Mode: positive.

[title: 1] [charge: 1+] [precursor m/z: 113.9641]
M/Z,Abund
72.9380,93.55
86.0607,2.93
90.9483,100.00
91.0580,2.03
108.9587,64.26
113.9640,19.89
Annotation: Reads as iron adduct ion (FeC2H4NO+). Elutes at 3.0 min.

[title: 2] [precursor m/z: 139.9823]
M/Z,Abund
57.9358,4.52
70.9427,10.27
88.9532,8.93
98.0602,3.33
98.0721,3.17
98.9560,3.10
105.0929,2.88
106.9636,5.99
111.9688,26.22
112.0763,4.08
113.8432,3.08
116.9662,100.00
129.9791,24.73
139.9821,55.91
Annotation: Likely inorganic or metal-containing ion. Elutes at 3.2 min.

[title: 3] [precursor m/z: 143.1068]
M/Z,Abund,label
55.0552,66.70,C4H7+ (C4H8O2 lost)
55.9354,16.82,
72.0818,13.99,
81.0707,16.03,C6H9+ (C2H6O2 lost)
83.0863,48.83,C6H11+ (C2H4O2 lost)
97.0654,9.28,C6H9O+ (C2H6O lost)
97.1017,100.00,C7H13+ (CH2O2 lost)
113.9644,9.96,
114.9654,12.54,
120.0240,17.32,
125.0959,36.91,C8H13O+ (H2O lost)
128.9507,12.85,
132.9776,17.42,
137.9709,10.89,
Annotation: Tentatively gamma-Octanolactone, CCCCC1CCC(=O)O1 or a related isomer (C8H14O2, [M+H]+). Likely class: Lactones. Elutes at 3.1 min.
Structure candidates for C8H14O2 [M+H]+, most likely first: gamma-Octanolactone, CCCCC1CCC(=O)O1, p=0.49; CCCC1CCCC(=O)O1, p=0.17; something else, p=0.34

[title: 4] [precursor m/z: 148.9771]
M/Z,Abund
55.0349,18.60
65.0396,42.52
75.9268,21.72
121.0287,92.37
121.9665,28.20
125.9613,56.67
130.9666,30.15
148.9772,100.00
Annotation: Reads as iron adduct ion (FeC2H7NO3+). Elutes at 3.1 min.

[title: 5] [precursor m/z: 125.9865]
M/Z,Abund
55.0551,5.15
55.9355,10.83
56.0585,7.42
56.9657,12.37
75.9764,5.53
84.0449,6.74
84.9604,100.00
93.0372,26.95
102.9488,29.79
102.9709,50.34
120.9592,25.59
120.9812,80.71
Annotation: Likely inorganic or metal-containing ion. Elutes at 3.0 min.

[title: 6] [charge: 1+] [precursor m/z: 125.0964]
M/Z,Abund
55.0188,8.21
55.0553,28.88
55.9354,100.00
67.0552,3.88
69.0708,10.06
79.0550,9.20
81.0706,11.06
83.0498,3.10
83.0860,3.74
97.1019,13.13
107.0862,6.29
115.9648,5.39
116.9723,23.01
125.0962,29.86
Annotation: Composition C8H13O+; not identified further. Some main peaks are unassigned, so the spectrum may be mixed. Elutes at 3.1 min.

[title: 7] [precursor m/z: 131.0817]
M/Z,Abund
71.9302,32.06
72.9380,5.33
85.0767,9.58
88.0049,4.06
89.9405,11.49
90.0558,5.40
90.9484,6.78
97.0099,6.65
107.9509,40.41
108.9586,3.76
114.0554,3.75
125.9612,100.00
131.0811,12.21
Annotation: Likely formula C5H10N2O2 ([M+H]+, ion C5H11N2O2+). Some main peaks are unassigned, so the spectrum may be mixed. Elutes at 3.0 min.

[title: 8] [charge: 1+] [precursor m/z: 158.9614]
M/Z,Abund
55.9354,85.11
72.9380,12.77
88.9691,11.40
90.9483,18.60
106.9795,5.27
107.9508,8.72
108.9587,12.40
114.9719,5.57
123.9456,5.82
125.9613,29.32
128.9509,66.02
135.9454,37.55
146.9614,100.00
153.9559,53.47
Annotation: Likely inorganic or metal-containing ion. Elutes at 3.1 min.

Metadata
Acquired on: Q Exactive
Method: iterative inclusion list acquisition
Run type: pooled QC
Study: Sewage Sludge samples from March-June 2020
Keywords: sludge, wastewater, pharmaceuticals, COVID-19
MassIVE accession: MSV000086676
